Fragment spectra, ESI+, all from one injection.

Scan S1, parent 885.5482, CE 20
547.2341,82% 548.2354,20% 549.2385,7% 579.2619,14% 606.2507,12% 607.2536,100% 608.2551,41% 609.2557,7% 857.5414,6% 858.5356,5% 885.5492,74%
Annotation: C55H73N4O6+; most likely C55H72N4O6 as [M+H]+. No structure assigned. Eluted at 309 s.
Assigned peaks: 547.2341: C33H31N4O4+; 579.2619: C34H35N4O5+; 607.2536: C35H35N4O6+; 858.5356: C54H72N3O6+ (loss of HCN); 885.5492: precursor
Ranked candidates for C55H72N4O6 [M+H]+: C=CC1=C(C)C2=NC1=CC1=NC(=C(CC)C1=CO)C=c1[nH]c3c(c1C)C(=O)C(C(=O)OC)C=3C1=NC(=C2)C(C)C1CCC(=O)OCC=C(C)CCCC(C)CCCC(C)CCCC(C)C: 30%; C=CC1=C(C)C2=NC1=CC1=NC(=CC3=NC4=C(C5=NC(=C2)C(C)C5CCC(=O)OCC=C(C)CCCC(C)CCCC(C)CCCC(C)C)C(O)(C(=O)OC)C(=O)C4=C3C)C(CC)=C1C: 7%; C=CC1=C2C=C3N=C(C=c4[nH]c5c(c4C)C(=O)C(C(=O)OC)C=5C4=NC(=CC(=N2)C1=CO)C(C)C4CCC(=O)OCC=C(C)CCCC(C)CCCC(C)CCCC(C)C)C(CC)=C3C: 4%; none of these: 59%

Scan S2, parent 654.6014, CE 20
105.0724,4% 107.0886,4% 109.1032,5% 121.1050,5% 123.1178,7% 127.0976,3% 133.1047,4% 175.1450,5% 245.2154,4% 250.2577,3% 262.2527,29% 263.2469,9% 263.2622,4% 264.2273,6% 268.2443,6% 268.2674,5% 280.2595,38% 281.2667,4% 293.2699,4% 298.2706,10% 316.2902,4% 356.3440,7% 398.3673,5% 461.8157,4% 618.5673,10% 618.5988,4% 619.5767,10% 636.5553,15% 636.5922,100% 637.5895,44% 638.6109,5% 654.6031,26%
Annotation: The ion is C40H80NO5+. This scan alone may not settle the call. Eluted at 312 s.
Assigned peaks: 123.1178: C9H15+; 262.2527: C18H32N+; 398.3673: C24H48NO3+; 636.5922: C40H78NO4+ (loss of H2O); 654.6031: precursor

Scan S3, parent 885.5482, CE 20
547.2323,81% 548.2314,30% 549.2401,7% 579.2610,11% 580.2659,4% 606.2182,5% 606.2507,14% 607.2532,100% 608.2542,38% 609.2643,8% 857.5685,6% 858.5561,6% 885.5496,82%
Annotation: C55H73N4O6+; most likely C55H72N4O6 as [M+H]+. No structure assigned. Eluted at 310 s.
Assigned peaks: 547.2323: C33H31N4O4+; 549.2401: C34H33N2O5+; 579.2610: C34H35N4O5+; 607.2532: C35H35N4O6+; 609.2643: C35H37N4O6+; 885.5496: precursor
Ranked candidates for C55H72N4O6 [M+H]+: C=CC1=C(C)C2=NC1=CC1=NC(=C(CC)C1=CO)C=c1[nH]c3c(c1C)C(=O)C(C(=O)OC)C=3C1=NC(=C2)C(C)C1CCC(=O)OCC=C(C)CCCC(C)CCCC(C)CCCC(C)C: 30%; C=CC1=C(C)C2=NC1=CC1=NC(=CC3=NC4=C(C5=NC(=C2)C(C)C5CCC(=O)OCC=C(C)CCCC(C)CCCC(C)CCCC(C)C)C(O)(C(=O)OC)C(=O)C4=C3C)C(CC)=C1C: 7%; C=CC1=C2C=C3N=C(C=c4[nH]c5c(c4C)C(=O)C(C(=O)OC)C=5C4=NC(=CC(=N2)C1=CO)C(C)C4CCC(=O)OCC=C(C)CCCC(C)CCCC(C)CCCC(C)C)C(CC)=C3C: 4%; none of these: 59%

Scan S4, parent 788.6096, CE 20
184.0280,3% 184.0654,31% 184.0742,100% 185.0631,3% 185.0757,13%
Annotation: C44H87NO8P+; most likely C44H86NO8P as [M+H]+. No structure assigned. This scan alone may not settle the call. Eluted at 308 s.

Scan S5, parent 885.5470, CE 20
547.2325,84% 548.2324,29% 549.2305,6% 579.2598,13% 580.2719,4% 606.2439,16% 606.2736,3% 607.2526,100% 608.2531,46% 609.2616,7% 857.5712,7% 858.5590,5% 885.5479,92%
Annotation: C55H73N4O6+; most likely C55H72N4O6 as [M+H]+. No structure assigned. Likely class: Tetrapyrroles and derivatives. Eluted at 312 s.
Assigned peaks: 547.2325: C33H31N4O4+; 549.2305: C35H33O6+; 579.2598: C34H35N4O5+; 607.2526: C35H35N4O6+; 885.5479: precursor
Ranked candidates for C55H72N4O6 [M+H]+: C=CC1=C(C)C2=NC1=CC1=NC(=C(CC)C1=CO)C=c1[nH]c3c(c1C)C(=O)C(C(=O)OC)C=3C1=NC(=C2)C(C)C1CCC(=O)OCC=C(C)CCCC(C)CCCC(C)CCCC(C)C: 30%; C=CC1=C(C)C2=NC1=CC1=NC(=CC3=NC4=C(C5=NC(=C2)C(C)C5CCC(=O)OCC=C(C)CCCC(C)CCCC(C)CCCC(C)C)C(O)(C(=O)OC)C(=O)C4=C3C)C(CC)=C1C: 7%; C=CC1=C2C=C3N=C(C=c4[nH]c5c(c4C)C(=O)C(C(=O)OC)C=5C4=NC(=CC(=N2)C1=CO)C(C)C4CCC(=O)OCC=C(C)CCCC(C)CCCC(C)CCCC(C)C)C(CC)=C3C: 4%; none of these: 59%

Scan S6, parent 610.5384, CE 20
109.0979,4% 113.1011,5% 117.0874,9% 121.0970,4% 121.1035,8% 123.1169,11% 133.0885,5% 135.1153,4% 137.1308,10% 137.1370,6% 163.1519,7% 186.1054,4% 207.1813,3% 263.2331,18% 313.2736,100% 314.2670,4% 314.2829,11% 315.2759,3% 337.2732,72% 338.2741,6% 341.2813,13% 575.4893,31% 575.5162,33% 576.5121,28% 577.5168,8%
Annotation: C37H72NO5+; most likely C37H68O5 as [M+NH4]+. No structure assigned. Likely class: Glycerolipids. Eluted at 308 s.
Assigned peaks: 123.1169: C9H15+; 137.1308: C10H17+; 313.2736: C19H37O3+; 314.2670: C18H36NO3+; 314.2829: C22H36N+; 337.2732: C21H37O3+

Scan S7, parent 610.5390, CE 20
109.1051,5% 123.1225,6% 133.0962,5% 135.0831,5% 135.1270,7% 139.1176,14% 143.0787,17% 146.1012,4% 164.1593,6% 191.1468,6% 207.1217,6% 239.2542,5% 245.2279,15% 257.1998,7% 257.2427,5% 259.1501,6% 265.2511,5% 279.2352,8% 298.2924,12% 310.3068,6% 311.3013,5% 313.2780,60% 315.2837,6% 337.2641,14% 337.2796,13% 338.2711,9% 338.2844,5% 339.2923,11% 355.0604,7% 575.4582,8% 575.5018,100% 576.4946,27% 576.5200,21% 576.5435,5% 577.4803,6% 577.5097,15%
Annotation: Best ion formula, uncertain: C37H72NO5+. Eluted at 311 s.
Assigned peaks: 207.1217: C9H19O5+; 245.2279: C18H29+; 265.2511: C18H33O+; 338.2711: C20H36NO3+; 339.2923: C21H39O3+; 575.5018: C37H67O4+ (loss of H2O + NH3); 576.4946: C36H66NO4+ (loss of CH6O)

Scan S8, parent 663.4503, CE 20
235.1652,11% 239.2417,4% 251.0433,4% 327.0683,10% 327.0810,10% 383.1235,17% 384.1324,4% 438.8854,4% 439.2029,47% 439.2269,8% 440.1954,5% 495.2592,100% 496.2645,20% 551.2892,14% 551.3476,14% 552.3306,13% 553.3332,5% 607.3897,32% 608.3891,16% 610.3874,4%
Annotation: The ion is C42H64O4P+. This scan alone may not settle the call. Some main peaks are unassigned, so the spectrum may be mixed. Eluted at 309 s.

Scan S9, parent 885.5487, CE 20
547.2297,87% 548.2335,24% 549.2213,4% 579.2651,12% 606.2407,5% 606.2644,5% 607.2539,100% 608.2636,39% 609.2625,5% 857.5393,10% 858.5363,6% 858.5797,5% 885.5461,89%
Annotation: C55H73N4O6+; most likely C55H72N4O6 as [M+H]+. No structure assigned. Likely class: Tetrapyrroles and derivatives. Eluted at 313 s.
Assigned peaks: 547.2297: C33H31N4O4+; 579.2651: C34H35N4O5+; 606.2644: C36H36N3O6+; 607.2539: C35H35N4O6+; 858.5363: C54H72N3O6+ (loss of HCN); 885.5461: precursor
Ranked candidates for C55H72N4O6 [M+H]+: C=CC1=C(C)C2=NC1=CC1=NC(=C(CC)C1=CO)C=c1[nH]c3c(c1C)C(=O)C(C(=O)OC)C=3C1=NC(=C2)C(C)C1CCC(=O)OCC=C(C)CCCC(C)CCCC(C)CCCC(C)C: 30%; C=CC1=C(C)C2=NC1=CC1=NC(=CC3=NC4=C(C5=NC(=C2)C(C)C5CCC(=O)OCC=C(C)CCCC(C)CCCC(C)CCCC(C)C)C(O)(C(=O)OC)C(=O)C4=C3C)C(CC)=C1C: 7%; C=CC1=C2C=C3N=C(C=c4[nH]c5c(c4C)C(=O)C(C(=O)OC)C=5C4=NC(=CC(=N2)C1=CO)C(C)C4CCC(=O)OCC=C(C)CCCC(C)CCCC(C)CCCC(C)C)C(CC)=C3C: 4%; none of these: 59%

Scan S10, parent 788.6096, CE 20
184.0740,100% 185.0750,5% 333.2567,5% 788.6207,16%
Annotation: C44H87NO8P+; most likely C44H86NO8P as [M+H]+. No structure assigned. This scan alone may not settle the call. Eluted at 309 s.

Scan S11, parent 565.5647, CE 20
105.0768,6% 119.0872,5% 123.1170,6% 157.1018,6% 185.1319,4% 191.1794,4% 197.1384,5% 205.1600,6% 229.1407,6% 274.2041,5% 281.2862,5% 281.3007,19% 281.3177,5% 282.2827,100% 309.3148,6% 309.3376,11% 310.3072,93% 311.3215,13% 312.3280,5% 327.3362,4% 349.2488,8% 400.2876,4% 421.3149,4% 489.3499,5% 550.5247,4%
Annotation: The ion is C36H73N2O2+. Eluted at 312 s.

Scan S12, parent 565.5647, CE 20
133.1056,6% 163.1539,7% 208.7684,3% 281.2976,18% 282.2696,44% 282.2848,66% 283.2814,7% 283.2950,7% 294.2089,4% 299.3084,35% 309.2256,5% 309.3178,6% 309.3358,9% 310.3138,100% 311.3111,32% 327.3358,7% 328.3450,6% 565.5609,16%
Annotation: [M+H]+ of C36H72N2O2; probably N-[2-(hexadecanoylamino)ethyl]octadecanamide, CCCCCCCCCCCCCCCCCC(=O)NCCNC(=O)CCCCCCCCCCCCCCC or a near isomer. Eluted at 311 s.
Assigned peaks: 281.2976: C18H37N2+; 299.3084: C18H39N2O+; 309.3178: C21H41O+; 310.3138: C20H40NO+; 327.3358: C20H43N2O+; 565.5609: precursor
Ranked candidates for C36H72N2O2 [M+H]+: N-[2-(hexadecanoylamino)ethyl]octadecanamide, CCCCCCCCCCCCCCCCCC(=O)NCCNC(=O)CCCCCCCCCCCCCCC: 74%; none of these: 26%

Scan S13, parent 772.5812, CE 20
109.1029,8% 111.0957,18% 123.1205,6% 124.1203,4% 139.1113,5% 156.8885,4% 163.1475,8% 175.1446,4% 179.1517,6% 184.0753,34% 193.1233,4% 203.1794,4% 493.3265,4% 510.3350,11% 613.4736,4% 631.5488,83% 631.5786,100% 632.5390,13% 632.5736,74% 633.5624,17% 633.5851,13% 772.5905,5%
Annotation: A weak lead: PS O-37:1, C43H84NO9P, [M+H-H2O]+. Eluted at 306 s.
Assigned peaks: 109.1029: C8H13+; 139.1113: C9H15O+; 163.1475: C12H19+; 193.1233: C12H17O2+; 631.5786: C38H80O4P+ (loss of C5H3NO4); 632.5736: C37H79NO4P+ (loss of C6H4O4); 633.5851: C41H77O4+ (loss of C2H6NO4P); 772.5905: precursor

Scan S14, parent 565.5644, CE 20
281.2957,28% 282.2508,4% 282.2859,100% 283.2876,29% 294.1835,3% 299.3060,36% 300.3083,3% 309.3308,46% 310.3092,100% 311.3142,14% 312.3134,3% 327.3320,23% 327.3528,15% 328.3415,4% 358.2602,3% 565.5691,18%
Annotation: The ion is C36H73N2O2+. This scan alone may not settle the call. Eluted at 310 s.

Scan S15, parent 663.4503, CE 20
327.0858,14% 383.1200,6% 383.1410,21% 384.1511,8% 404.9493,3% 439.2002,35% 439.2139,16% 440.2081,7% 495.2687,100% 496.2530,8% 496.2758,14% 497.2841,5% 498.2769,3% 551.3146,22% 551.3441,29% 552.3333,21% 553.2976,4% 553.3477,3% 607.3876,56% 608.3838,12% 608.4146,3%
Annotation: Best ion formula, uncertain: C42H64O4P+. Eluted at 308 s.
Assigned peaks: 383.1410: C22H24O4P+; 439.2002: C26H32O4P+; 495.2687: C30H40O4P+ (loss of C12H24); 497.2841: C30H42O4P+ (loss of C12H22); 607.3876: C38H56O4P+ (loss of C4H8)
Ranked candidates for C42H63O4P [M+H]+: Tris(2,4-di-tert-butylphenyl)phosphate, CC(C)(C)c1ccc(OP(=O)(Oc2ccc(C(C)(C)C)cc2C(C)(C)C)Oc2ccc(C(C)(C)C)cc2C(C)(C)C)c(C(C)(C)C)c1: 19%; tris(2,6-ditert-butylphenyl) phosphate, CC(C)(C)c1cccc(C(C)(C)C)c1OP(=O)(Oc1c(C(C)(C)C)cccc1C(C)(C)C)Oc1c(C(C)(C)C)cccc1C(C)(C)C: 4%; none of these: 77%

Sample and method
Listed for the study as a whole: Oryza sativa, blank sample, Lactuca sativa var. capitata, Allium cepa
Instrument: Waters Xevo G2 Q-Tof
Run details: cultivar: Kyoshizuku; growth med: soil (promix and vermiculite); tissue: leaf, stem
Data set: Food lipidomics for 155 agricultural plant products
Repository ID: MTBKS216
